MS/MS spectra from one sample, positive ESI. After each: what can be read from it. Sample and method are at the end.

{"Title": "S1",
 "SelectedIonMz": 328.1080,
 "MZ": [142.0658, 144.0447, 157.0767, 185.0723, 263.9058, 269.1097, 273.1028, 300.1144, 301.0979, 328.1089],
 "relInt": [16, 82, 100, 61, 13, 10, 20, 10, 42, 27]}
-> Probably not a sample metabolite as such: calcium adduct ion, CaC16H20N2O3+. (p = 0.51). Retention 1259 s.

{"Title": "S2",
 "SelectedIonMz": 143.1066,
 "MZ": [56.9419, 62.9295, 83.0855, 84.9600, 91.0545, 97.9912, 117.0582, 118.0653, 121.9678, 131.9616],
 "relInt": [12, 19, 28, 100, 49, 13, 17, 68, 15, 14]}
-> Ion C8H15O2+, likely [M+H]+ of C8H14O2; structure open. Some main peaks are unassigned, so the spectrum may be mixed. Retention 1274 s.

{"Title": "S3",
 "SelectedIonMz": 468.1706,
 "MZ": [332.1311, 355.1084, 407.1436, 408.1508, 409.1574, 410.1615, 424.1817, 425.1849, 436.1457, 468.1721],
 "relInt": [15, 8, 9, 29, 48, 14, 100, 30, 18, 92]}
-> Probably not a sample metabolite as such: iron adduct ion, FeC18H38NO7S+. (p = 0.69). Retention 1246 s.

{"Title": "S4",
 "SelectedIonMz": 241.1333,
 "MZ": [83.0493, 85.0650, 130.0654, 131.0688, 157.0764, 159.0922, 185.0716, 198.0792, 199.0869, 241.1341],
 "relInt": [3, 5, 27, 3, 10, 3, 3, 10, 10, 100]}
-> Tentatively Labradorin 1, CC(C)Cc1ncc(-c2c[nH]c3ccccc23)o1 or a related isomer (C15H16N2O, [M+H]+). (p = 0.50). Retention 1210 s.
Annotated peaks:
- 241.1341 precursor
- 199.0869 C12H11N2O+ (C3H6 lost)
- 198.0792 C12H10N2O+•
- 185.0716 C11H9N2O+ (C4H8 lost)
- 159.0922 C10H11N2+ (C5H6O lost)
- 157.0764 C10H9N2+ (C5H8O lost)
- 130.0654 C9H8N+
- 85.0650 C5H9O+
- 83.0493 C5H7O+
Candidates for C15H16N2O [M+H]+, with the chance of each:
- 26% Labradorin 1, CC(C)Cc1ncc(-c2c[nH]c3ccccc23)o1
- 74% something else

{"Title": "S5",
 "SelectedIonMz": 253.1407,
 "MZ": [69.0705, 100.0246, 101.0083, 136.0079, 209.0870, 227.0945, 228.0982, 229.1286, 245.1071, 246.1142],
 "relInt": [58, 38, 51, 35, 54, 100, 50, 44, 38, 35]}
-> By mass alone: 69.0705 C5H9+. Formula: undetermined. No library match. Retention 1213 s.

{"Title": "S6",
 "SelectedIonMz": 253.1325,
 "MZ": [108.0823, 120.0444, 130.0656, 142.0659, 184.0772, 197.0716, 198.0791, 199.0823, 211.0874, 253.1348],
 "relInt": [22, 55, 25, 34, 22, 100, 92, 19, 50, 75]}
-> Probably not a sample metabolite as such: calcium adduct ion, CaC10H21N4O+. (p = 0.56). Retention 1267 s.

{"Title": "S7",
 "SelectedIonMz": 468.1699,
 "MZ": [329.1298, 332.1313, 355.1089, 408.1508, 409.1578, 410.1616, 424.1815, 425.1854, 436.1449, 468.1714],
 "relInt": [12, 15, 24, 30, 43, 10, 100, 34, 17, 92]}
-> Probably not a sample metabolite as such: iron adduct ion, FeC18H38NO7S+. (p = 0.69). Retention 1241 s.

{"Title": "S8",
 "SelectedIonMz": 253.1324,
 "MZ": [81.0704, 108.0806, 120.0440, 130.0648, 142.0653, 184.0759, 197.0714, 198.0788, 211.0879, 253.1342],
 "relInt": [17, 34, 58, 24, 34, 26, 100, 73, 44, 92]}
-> Probably not a sample metabolite as such: calcium adduct ion, CaC10H21N4O+. (p = 0.56). Retention 1266 s.

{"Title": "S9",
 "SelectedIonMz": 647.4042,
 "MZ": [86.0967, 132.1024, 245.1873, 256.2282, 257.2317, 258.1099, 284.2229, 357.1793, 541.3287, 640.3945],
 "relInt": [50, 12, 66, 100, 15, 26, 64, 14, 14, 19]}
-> By mass alone: 132.1024 C6H14NO2+, 86.0967 C5H12N+. Possible markers: 86.0967 (leucine or isoleucine immonium). Formula: undetermined. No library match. Retention 1244 s.

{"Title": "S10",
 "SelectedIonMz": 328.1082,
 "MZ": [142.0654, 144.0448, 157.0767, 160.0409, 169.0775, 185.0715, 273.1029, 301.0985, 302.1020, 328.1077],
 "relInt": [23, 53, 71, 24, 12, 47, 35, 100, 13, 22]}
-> Probably not a sample metabolite as such: calcium adduct ion, CaC16H20N2O3+. (p = 0.51). Retention 1258 s.

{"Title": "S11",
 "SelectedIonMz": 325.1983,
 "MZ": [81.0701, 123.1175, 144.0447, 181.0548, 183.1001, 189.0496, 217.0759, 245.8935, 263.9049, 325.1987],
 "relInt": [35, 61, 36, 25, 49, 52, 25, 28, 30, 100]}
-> Tentatively Gemcabene, CC(C)(CCCCOCCCCC(C)(C)C(=O)O)C(=O)O (C16H30O5, [M+Na]+). Some main peaks are unassigned, so the spectrum may be mixed. Retention 1272 s.

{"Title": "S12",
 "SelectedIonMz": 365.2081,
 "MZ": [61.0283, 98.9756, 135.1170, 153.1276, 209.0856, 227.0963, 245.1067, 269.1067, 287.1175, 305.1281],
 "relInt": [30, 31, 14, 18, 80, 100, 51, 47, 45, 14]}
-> Probably not a sample metabolite as such: calcium adduct ion, CaC16H34N2O3Na+. (p = 0.63). Retention 1215 s.

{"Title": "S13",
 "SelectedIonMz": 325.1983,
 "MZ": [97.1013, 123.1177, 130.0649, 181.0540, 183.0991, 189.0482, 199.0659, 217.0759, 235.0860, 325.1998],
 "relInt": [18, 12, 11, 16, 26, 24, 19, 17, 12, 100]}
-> Tentatively Gemcabene, CC(C)(CCCCOCCCCC(C)(C)C(=O)O)C(=O)O (C16H30O5, [M+Na]+). Retention 1273 s.

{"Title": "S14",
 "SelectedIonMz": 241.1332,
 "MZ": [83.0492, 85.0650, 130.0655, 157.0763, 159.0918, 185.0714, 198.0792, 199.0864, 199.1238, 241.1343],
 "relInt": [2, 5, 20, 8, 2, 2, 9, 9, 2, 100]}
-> Tentatively Labradorin 1, CC(C)Cc1ncc(-c2c[nH]c3ccccc23)o1 or a related isomer (C15H16N2O, [M+H]+). (p = 0.50). Retention 1204 s.
Annotated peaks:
- 241.1343 precursor
- 199.1238 C13H15N2+ (C2H2O lost)
- 199.0864 C12H11N2O+ (C3H6 lost)
- 198.0792 C12H10N2O+•
- 185.0714 C11H9N2O+ (C4H8 lost)
- 159.0918 C10H11N2+ (C5H6O lost)
- 157.0763 C10H9N2+ (C5H8O lost)
- 130.0655 C9H8N+
- 85.0650 C5H9O+
- 83.0492 C5H7O+
Candidates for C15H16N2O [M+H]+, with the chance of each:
- 26% Labradorin 1, CC(C)Cc1ncc(-c2c[nH]c3ccccc23)o1
- 74% something else

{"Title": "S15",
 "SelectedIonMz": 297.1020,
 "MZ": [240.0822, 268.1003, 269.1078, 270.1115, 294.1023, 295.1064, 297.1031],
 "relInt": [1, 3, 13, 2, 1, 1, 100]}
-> Ion C20H13N2O+, likely [M+H]+ of C20H12N2O; structure open. (p = 0.90). Retention 1255 s.
Annotated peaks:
- 297.1031 precursor
- 269.1078 C19H13N2+ (CO lost)
- 268.1003 C19H12N2+•
- 240.0822 C18H10N+ (C2H3NO lost)
Candidates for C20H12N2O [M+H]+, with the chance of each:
- 11% 14H-quinolino[3,2-c]acridin-5-one, O=c1c2ccccc2[nH]c2c1ccc1cc3ccccc3nc12
- 9% 14H-phenanthro[10,9-b]quinoxalin-1-one, O=c1cccc2c3ccccc3c3nc4ccccc4[nH]c3c12
- 4% O=Cc1cccc2cn3ccc4c5ccccc5nc-4c3cc12 (in silico)
- 76% something else

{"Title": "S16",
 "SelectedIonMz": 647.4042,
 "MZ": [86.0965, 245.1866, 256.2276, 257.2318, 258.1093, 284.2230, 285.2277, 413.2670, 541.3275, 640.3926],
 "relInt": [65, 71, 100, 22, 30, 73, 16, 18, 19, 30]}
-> By mass alone: 86.0965 C5H12N+. Possible markers: 86.0965 (leucine or isoleucine immonium). Formula: undetermined. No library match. Retention 1246 s.

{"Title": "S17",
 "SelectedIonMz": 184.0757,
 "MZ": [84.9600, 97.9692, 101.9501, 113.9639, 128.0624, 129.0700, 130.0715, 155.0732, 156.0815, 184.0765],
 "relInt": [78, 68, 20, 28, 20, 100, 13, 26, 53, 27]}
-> Ion C12H10NO+, likely [M+H]+ of C12H9NO; structure open. Retention 1210 s.

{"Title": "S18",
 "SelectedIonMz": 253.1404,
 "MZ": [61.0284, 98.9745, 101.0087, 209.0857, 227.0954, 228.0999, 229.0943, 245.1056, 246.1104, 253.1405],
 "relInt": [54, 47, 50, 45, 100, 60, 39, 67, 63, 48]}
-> By mass alone: 61.0284 C2H5O2+. Formula: undetermined. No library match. Retention 1216 s.

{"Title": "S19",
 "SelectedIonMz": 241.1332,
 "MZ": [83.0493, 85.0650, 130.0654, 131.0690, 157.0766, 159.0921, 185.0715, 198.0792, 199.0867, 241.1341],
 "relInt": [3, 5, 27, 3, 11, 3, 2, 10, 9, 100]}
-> Tentatively Labradorin 1, CC(C)Cc1ncc(-c2c[nH]c3ccccc23)o1 or a related isomer (C15H16N2O, [M+H]+). (p = 0.50). Retention 1208 s.
Annotated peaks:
- 241.1341 precursor
- 199.0867 C12H11N2O+ (C3H6 lost)
- 198.0792 C12H10N2O+•
- 185.0715 C11H9N2O+ (C4H8 lost)
- 159.0921 C10H11N2+ (C5H6O lost)
- 157.0766 C10H9N2+ (C5H8O lost)
- 130.0654 C9H8N+
- 85.0650 C5H9O+
- 83.0493 C5H7O+
Candidates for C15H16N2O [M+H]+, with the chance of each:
- 26% Labradorin 1, CC(C)Cc1ncc(-c2c[nH]c3ccccc23)o1
- 74% something else

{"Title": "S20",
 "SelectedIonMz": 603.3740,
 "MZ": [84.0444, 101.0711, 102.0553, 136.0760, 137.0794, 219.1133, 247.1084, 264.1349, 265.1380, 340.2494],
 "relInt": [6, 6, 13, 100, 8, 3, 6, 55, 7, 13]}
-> Best ion formula, uncertain: C32H51N4O7+. (p = 0.86). Retention 1224 s.
Annotated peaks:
- 340.2494 C19H34NO4+
- 264.1349 C13H18N3O3+
- 247.1084 C13H15N2O3+
- 136.0760 C8H10NO+
- 102.0553 C4H8NO2+
- 101.0711 C4H9N2O+
- 84.0444 C4H6NO+

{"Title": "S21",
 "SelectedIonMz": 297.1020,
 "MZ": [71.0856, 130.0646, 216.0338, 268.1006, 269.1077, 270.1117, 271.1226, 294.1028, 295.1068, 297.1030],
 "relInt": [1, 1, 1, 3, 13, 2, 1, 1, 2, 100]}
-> Ion C20H13N2O+, likely [M+H]+ of C20H12N2O; structure open. (p = 0.88). Retention 1252 s.
Annotated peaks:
- 297.1030 precursor
- 269.1077 C19H13N2+ (CO lost)
- 268.1006 C19H12N2+•
Candidates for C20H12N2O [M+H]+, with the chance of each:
- 11% 14H-quinolino[3,2-c]acridin-5-one, O=c1c2ccccc2[nH]c2c1ccc1cc3ccccc3nc12
- 9% 14H-phenanthro[10,9-b]quinoxalin-1-one, O=c1cccc2c3ccccc3c3nc4ccccc4[nH]c3c12
- 4% O=Cc1cccc2cn3ccc4c5ccccc5nc-4c3cc12 (in silico)
- 76% something else

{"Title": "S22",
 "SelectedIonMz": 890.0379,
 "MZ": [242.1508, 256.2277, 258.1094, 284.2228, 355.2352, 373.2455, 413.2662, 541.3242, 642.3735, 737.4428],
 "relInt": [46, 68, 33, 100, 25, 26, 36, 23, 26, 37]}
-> Formula: undetermined. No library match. Retention 1262 s.

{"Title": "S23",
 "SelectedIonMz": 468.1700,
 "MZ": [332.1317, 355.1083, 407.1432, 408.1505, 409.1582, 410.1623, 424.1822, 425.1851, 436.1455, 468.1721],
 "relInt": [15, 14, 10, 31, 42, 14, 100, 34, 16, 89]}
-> Probably not a sample metabolite as such: iron adduct ion, FeC18H38NO7S+. (p = 0.69). Retention 1242 s.

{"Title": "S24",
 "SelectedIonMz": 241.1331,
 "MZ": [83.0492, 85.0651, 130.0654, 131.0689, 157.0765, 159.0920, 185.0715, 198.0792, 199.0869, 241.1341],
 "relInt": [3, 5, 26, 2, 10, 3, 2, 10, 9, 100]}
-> Tentatively Labradorin 1, CC(C)Cc1ncc(-c2c[nH]c3ccccc23)o1 or a related isomer (C15H16N2O, [M+H]+). (p = 0.50). Retention 1207 s.
Annotated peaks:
- 241.1341 precursor
- 199.0869 C12H11N2O+ (C3H6 lost)
- 198.0792 C12H10N2O+•
- 185.0715 C11H9N2O+ (C4H8 lost)
- 159.0920 C10H11N2+ (C5H6O lost)
- 157.0765 C10H9N2+ (C5H8O lost)
- 130.0654 C9H8N+
- 85.0651 C5H9O+
- 83.0492 C5H7O+
Candidates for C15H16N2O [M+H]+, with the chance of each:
- 26% Labradorin 1, CC(C)Cc1ncc(-c2c[nH]c3ccccc23)o1
- 74% something else

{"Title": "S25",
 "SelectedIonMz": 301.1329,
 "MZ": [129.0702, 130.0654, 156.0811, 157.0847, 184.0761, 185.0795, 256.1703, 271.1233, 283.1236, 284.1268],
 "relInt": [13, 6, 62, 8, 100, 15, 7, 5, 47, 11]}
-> Losses from the precursor: H2O to 283.1236. Tentative formulas, best first: C20H17N2O+ (score 0.89, explains 76%); C17H18FN2O2+ (score 0.09, explains 70%). Top candidate: [M+H]+ of C20H16N2O. If C20H17N2O+: fragments: 283.1236 C20H15N2+, 271.1233 C19H15N2+, 184.0761 C12H10NO+, 156.0811 C11H10N+, 130.0654 C9H8N+, 129.0702 C10H9+. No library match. Retention 1206 s.

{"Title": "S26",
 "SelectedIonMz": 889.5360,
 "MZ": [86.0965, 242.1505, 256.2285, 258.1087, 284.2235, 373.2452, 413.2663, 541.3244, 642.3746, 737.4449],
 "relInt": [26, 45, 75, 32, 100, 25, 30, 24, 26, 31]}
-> By mass alone: 86.0965 C5H12N+. Possible markers: 86.0965 (leucine or isoleucine immonium). Formula: undetermined. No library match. Retention 1261 s.

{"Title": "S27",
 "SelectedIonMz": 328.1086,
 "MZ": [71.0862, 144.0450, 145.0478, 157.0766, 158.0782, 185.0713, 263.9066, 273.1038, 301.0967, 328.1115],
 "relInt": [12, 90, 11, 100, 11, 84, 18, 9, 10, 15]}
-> Probably not a sample metabolite as such: calcium adduct ion, CaC16H20N2O3+. (p = 0.51). Retention 1263 s.

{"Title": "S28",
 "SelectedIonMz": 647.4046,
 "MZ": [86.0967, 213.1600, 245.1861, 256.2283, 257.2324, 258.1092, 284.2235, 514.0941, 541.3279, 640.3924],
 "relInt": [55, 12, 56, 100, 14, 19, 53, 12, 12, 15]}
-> By mass alone: 86.0967 C5H12N+. Possible markers: 86.0967 (leucine or isoleucine immonium). Formula: undetermined. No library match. Retention 1243 s.

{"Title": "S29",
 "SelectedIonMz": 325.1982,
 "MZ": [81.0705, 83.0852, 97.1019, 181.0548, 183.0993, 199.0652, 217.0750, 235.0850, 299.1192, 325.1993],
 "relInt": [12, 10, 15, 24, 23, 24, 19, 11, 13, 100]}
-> Best ion formula, uncertain: C16H30NaO5+. Retention 1275 s.

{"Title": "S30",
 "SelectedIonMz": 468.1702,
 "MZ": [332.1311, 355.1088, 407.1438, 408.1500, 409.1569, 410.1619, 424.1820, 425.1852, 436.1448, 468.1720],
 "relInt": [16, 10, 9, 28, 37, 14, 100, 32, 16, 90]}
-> Probably not a sample metabolite as such: iron adduct ion, FeC18H38NO7S+. (p = 0.69). Retention 1244 s.

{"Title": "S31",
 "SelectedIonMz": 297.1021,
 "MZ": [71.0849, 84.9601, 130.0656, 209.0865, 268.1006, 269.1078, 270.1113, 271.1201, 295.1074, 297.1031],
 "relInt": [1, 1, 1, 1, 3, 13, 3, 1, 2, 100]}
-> Ion C20H13N2O+, likely [M+H]+ of C20H12N2O; structure open. (p = 0.84). Retention 1250 s.
Annotated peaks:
- 297.1031 precursor
- 269.1078 C19H13N2+ (CO lost)
- 268.1006 C19H12N2+•
Candidates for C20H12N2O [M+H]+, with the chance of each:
- 11% 14H-quinolino[3,2-c]acridin-5-one, O=c1c2ccccc2[nH]c2c1ccc1cc3ccccc3nc12
- 9% 14H-phenanthro[10,9-b]quinoxalin-1-one, O=c1cccc2c3ccccc3c3nc4ccccc4[nH]c3c12
- 4% O=Cc1cccc2cn3ccc4c5ccccc5nc-4c3cc12 (in silico)
- 76% something else

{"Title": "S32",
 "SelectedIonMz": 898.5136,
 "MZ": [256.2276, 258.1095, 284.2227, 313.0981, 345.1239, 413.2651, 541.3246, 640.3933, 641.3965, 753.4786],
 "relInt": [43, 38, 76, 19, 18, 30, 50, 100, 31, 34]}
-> Formula: undetermined. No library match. Retention 1234 s.

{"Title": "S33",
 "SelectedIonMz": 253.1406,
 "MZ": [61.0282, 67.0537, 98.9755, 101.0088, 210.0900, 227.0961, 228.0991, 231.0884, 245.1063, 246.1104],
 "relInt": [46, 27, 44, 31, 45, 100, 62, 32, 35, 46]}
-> By mass alone: 67.0537 C5H7+, 61.0282 C2H5O2+. Formula: undetermined. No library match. Retention 1214 s.

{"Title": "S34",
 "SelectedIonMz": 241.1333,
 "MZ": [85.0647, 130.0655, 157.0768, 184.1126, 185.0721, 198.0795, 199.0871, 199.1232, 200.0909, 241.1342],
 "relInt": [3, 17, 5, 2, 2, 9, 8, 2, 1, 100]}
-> Tentatively Labradorin 1, CC(C)Cc1ncc(-c2c[nH]c3ccccc23)o1 or a related isomer (C15H16N2O, [M+H]+). (p = 0.50). Retention 1202 s.
Annotated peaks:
- 241.1342 precursor
- 199.1232 C13H15N2+ (C2H2O lost)
- 199.0871 C12H11N2O+ (C3H6 lost)
- 198.0795 C12H10N2O+•
- 185.0721 C11H9N2O+ (C4H8 lost)
- 184.1126 C13H14N+ (C2H3NO lost)
- 157.0768 C10H9N2+ (C5H8O lost)
- 130.0655 C9H8N+
- 85.0647 C5H9O+
Candidates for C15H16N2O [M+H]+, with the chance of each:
- 26% Labradorin 1, CC(C)Cc1ncc(-c2c[nH]c3ccccc23)o1
- 74% something else

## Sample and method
Organism: Pseudomonas putida
MS platform: maXis
Preparation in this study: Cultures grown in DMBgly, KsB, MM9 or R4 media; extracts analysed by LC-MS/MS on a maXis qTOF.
Strain: BW11M1
Medium: DMBgly
Title: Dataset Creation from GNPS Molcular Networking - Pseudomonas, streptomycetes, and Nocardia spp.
